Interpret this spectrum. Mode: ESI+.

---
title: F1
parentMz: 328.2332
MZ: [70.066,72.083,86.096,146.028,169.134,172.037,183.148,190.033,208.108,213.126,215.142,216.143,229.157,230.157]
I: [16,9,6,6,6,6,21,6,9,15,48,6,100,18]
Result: Ion formula probably C14H34NO7+. This spectrum alone may not be enough to confirm it. Much of the strong signal is not assigned to this ion. It comes off at 2.2 min.

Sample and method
Sample origin: Pseudomonas aeruginosa
MS platform: microTOF LC
Extract: ethyl acetate/methanol
Genotype: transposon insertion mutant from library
Strain: PA14
Study: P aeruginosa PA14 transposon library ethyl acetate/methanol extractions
